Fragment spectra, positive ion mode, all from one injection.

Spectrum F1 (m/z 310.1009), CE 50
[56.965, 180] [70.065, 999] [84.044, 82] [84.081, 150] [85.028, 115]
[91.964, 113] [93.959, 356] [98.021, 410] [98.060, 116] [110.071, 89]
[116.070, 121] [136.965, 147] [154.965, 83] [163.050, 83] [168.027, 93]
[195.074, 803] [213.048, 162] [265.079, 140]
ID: C11H17N3NaO6+; most likely C11H17N3O6 as [M+Na]+. No structure assigned. This scan alone may not settle the call. (p = 0.93).
Annotated peaks: 70.065 C4H8N+; 84.044 C4H6NO+; 84.081 C5H10N+; 85.028 C4H5O2+; 98.021 C2H5NNaO2+; 98.060 C5H8NO+; 110.071 C5H8N3+; 116.070 C5H10NO2+ (loss of C6H7N2NaO4); 163.050 C8H7N2O2+ (loss of C3H10NNaO4); 168.027 C5H7NNaO4+ (loss of C6H10N2O2); 195.074 C7H12N2NaO3+ (loss of C4H5NO3); 213.048 C6H10N2NaO5+ (loss of C5H7NO); 265.079 C10H14N2NaO5+ (loss of CH3NO)

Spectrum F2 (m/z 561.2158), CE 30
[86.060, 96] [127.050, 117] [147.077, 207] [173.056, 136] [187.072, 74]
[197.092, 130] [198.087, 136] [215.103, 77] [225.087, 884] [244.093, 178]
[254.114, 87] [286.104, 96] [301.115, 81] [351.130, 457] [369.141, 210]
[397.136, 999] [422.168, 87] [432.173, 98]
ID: C21H33N6O12+; most likely C21H32N6O12 as [M+H]+. No structure assigned. This scan alone may not settle the call. (p = 0.86).
Annotated peaks: 86.060 C4H8NO+; 127.050 C5H7N2O2+; 147.077 C5H11N2O3+; 173.056 C6H9N2O4+; 187.072 C7H11N2O4+; 197.092 C9H13N2O3+; 198.087 C8H12N3O3+; 215.103 C9H15N2O4+; 225.087 C10H13N2O4+; 244.093 C9H14N3O5+; 254.114 C11H16N3O4+; 286.104 C11H16N3O6+; 301.115 C11H17N4O6+; 351.130 C15H19N4O6+; 432.173 C16H26N5O9+ (loss of C5H7NO3)

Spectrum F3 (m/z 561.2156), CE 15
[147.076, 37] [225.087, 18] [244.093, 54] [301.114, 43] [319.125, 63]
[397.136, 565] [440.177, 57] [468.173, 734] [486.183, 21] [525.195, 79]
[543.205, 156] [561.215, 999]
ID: C21H33N6O12+; most likely C21H32N6O12 as [M+H]+. No structure assigned. This scan alone may not settle the call. (p = 0.86).
Annotated peaks: 147.076 C5H11N2O3+; 244.093 C9H14N3O5+; 468.173 C19H26N5O9+ (loss of C2H7NO3); 525.195 C21H29N6O10+ (loss of 2 H2O); 543.205 C21H31N6O11+ (loss of H2O); 561.215 C21H33N6O12+ (precursor)

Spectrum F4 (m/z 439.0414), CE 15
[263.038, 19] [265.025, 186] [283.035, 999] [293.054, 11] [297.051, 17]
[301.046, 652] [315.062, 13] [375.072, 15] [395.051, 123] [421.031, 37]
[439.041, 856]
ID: Tentative formulas, best first: C20H11N2O10+, score 0.78. Mass differences fit CO2 to 395.051.

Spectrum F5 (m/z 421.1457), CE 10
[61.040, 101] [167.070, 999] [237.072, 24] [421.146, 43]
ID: Tentative composition C16H25N2O11+. (p = 0.72).
Annotated peaks: 167.070 C9H11O3+; 421.146 C16H25N2O11+ (precursor)

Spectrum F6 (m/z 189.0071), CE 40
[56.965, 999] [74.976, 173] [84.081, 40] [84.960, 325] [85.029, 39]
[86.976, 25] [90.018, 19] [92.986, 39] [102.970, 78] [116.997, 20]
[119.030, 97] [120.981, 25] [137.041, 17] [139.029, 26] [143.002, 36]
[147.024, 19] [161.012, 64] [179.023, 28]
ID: Likely inorganic or metal-containing ion. (p = 0.80).

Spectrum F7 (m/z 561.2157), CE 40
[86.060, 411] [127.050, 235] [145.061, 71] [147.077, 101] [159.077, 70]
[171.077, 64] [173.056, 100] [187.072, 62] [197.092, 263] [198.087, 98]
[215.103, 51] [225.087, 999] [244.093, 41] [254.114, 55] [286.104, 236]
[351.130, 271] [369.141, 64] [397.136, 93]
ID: C21H33N6O12+; most likely C21H32N6O12 as [M+H]+. No structure assigned. This scan alone may not settle the call. (p = 0.86).
Annotated peaks: 86.060 C4H8NO+; 127.050 C5H7N2O2+; 145.061 C5H9N2O3+; 147.077 C5H11N2O3+; 159.077 C6H11N2O3+; 171.077 C7H11N2O3+; 173.056 C6H9N2O4+; 187.072 C7H11N2O4+; 197.092 C9H13N2O3+; 198.087 C8H12N3O3+; 215.103 C9H15N2O4+; 225.087 C10H13N2O4+; 244.093 C9H14N3O5+; 254.114 C11H16N3O4+; 286.104 C11H16N3O6+

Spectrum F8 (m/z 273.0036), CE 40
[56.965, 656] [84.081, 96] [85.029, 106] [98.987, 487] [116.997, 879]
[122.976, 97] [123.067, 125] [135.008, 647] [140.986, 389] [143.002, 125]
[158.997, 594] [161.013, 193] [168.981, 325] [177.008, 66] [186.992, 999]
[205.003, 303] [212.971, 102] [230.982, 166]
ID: Reads as calcium adduct ion (CaC7H9N2O7+). (p = 0.71).

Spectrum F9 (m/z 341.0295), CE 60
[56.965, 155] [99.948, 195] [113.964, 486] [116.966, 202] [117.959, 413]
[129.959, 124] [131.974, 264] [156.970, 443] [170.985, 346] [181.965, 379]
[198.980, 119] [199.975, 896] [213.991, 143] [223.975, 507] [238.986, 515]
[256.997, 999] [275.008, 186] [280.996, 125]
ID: Likely inorganic or metal-containing ion. (p = 0.65).

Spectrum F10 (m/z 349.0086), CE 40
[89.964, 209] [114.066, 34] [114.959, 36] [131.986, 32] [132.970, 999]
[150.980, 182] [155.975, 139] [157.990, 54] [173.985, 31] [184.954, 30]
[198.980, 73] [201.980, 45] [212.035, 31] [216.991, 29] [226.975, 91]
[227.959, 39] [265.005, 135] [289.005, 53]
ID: Likely inorganic or metal-containing ion. This scan alone may not settle the call. (p = 0.78).

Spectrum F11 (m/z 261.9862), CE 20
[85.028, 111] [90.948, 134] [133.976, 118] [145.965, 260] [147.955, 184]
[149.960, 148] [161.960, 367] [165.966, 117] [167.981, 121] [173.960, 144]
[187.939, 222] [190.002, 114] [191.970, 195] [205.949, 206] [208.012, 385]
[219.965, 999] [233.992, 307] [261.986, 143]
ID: Likely inorganic or metal-containing ion. (p = 0.80).

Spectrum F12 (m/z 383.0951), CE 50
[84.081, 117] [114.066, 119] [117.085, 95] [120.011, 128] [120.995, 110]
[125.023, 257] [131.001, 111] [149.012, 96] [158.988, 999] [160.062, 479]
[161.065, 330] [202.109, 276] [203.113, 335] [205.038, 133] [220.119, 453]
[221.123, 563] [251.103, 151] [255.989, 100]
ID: By mass alone: 160.062 C7H6N5+, 125.023 C6H5O3+, 114.066 C4H8N3O+, 84.081 C5H10N+.

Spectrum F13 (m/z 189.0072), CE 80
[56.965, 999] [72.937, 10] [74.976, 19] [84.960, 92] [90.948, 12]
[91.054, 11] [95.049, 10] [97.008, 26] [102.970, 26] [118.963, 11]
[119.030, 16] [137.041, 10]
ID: Reads as calcium adduct ion (CaC5H9O5+). (p = 0.65).

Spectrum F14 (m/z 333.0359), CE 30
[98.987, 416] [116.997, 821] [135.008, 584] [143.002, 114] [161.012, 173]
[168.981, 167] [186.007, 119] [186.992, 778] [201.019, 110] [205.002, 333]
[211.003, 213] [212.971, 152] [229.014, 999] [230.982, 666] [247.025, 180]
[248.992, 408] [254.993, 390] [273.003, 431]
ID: Not annotated.

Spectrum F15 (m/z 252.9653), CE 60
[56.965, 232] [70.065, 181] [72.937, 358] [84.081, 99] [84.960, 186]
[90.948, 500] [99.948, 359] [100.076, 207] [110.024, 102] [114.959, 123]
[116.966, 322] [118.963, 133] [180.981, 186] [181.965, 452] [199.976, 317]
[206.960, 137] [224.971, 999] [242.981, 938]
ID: Mass differences fit CO to 224.971, CH2O2 to 206.960.

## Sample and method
Organism listed for the study: Homo sapiens
Project: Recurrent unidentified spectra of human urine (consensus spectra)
